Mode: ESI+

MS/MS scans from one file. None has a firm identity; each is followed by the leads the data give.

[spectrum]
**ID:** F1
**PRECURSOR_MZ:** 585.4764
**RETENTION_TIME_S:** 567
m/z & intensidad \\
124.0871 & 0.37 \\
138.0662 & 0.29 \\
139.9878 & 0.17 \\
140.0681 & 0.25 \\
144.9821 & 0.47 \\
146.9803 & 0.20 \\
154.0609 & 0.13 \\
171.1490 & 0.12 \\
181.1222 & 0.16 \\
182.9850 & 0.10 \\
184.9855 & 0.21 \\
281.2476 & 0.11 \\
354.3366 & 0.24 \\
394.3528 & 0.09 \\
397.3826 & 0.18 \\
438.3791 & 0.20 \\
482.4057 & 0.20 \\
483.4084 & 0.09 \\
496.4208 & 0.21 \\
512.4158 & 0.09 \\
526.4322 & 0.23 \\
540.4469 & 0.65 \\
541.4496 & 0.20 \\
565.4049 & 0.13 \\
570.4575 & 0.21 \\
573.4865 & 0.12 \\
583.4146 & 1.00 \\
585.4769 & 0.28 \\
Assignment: Ion formula probably C30H66NO9+. The selected precursor is its M+1 isotope peak.

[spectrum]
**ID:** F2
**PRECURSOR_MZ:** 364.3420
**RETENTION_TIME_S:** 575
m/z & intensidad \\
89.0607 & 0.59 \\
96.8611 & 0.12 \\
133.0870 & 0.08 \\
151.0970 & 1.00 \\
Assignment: Tentatively 2-[2-(2-tetradecoxyethoxy)ethoxy]ethanol, CCCCCCCCCCCCCCOCCOCCOCCO or a related isomer (C20H42O4, [M+NH4]+). Likely class: Organooxygen compounds. Estimated probability 0.51.
Chance of each structure for C20H42O4 [M+NH4]+: 2-[2-(2-tetradecoxyethoxy)ethoxy]ethanol, CCCCCCCCCCCCCCOCCOCCOCCO, p=0.51; 2-[2-(2-tetradecan-2-yloxyethoxy)ethoxy]ethanol, CCCCCCCCCCCCC(C)OCCOCCOCCO, p=0.05; not listed, p=0.44
Assigned peaks: 151.0970 C6H15O4+

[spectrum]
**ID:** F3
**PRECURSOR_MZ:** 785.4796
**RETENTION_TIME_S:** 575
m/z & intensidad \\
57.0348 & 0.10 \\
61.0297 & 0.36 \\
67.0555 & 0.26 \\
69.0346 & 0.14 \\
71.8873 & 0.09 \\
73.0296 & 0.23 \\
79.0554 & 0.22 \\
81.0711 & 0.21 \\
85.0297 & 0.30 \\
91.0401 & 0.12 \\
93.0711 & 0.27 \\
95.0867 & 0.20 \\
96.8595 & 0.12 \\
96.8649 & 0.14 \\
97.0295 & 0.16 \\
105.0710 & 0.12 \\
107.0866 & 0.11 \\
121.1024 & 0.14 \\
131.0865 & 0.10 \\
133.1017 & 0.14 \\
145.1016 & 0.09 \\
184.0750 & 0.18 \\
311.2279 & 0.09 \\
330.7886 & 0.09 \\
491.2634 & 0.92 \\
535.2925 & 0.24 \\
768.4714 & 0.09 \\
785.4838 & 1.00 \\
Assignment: By mass alone: 145.1016 C11H13+, 133.1017 C10H13+, 131.0865 C10H11+, 121.1024 C9H13+, 107.0866 C8H11+, 105.0710 C8H9+, 97.0295 C5H5O2+, 95.0867 C7H11+, 93.0711 C7H9+, 91.0401 C3H7O3+, 85.0297 C4H5O2+, 81.0711 C6H9+, 79.0554 C6H7+, 73.0296 C3H5O2+, 69.0346 C4H5O+.

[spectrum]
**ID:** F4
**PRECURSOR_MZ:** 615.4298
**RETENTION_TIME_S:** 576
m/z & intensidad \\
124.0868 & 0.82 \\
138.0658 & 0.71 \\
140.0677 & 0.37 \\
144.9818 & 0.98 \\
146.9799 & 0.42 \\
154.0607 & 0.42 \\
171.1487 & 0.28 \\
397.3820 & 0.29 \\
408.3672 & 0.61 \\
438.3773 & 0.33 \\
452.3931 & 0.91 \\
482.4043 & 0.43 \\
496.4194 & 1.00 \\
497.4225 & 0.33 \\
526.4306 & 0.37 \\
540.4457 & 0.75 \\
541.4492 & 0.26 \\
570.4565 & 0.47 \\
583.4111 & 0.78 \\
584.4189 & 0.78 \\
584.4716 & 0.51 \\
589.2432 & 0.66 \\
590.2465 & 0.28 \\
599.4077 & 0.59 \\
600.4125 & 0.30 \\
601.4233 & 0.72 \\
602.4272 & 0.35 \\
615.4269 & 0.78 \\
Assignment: Ion formula C37H59O7+; adduct and structure open. This scan alone may not settle the call. Some main peaks are unassigned, so the spectrum may be mixed.

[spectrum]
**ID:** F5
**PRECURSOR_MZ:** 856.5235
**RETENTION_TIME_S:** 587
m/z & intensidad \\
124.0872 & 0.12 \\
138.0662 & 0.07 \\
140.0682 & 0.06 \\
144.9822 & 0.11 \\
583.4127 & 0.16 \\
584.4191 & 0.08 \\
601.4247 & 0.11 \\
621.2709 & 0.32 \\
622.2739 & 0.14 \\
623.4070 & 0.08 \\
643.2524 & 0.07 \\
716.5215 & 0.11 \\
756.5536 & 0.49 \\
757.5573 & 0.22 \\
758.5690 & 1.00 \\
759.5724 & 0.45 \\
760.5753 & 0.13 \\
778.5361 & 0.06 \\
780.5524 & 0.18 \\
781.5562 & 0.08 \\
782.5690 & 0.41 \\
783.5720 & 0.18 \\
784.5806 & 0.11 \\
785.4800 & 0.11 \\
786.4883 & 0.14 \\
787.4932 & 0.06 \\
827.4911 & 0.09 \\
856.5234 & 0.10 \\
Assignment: By mass alone: 138.0662 C6H8N3O+, 124.0872 C6H10N3+.

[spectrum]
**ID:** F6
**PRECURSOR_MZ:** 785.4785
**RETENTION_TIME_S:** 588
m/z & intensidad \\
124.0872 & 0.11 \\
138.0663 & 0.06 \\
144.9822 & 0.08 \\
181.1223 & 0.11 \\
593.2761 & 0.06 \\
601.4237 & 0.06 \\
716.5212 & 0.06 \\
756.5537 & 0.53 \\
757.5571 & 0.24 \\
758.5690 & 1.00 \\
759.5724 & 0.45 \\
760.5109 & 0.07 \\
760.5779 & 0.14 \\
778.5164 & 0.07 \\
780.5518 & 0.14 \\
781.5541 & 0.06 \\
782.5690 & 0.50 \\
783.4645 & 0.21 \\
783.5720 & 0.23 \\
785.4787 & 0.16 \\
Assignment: By mass alone: 138.0663 C6H8N3O+, 124.0872 C6H10N3+.

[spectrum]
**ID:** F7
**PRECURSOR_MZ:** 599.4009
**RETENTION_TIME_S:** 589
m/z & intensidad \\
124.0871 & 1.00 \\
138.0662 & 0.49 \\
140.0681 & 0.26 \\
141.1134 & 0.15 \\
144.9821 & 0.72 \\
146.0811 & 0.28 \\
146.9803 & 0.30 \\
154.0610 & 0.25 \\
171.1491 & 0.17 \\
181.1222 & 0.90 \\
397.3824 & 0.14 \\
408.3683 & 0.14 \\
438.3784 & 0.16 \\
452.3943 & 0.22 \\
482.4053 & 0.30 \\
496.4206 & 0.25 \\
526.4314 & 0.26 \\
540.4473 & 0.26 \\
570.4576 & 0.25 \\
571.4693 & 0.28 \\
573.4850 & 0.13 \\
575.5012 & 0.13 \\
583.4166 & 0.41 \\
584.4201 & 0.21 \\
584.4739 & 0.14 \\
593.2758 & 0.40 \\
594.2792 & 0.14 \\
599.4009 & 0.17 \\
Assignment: By mass alone: 146.0811 C6H12NO3+, 141.1134 C6H13N4+, 138.0662 C6H8N3O+, 124.0871 C6H10N3+.
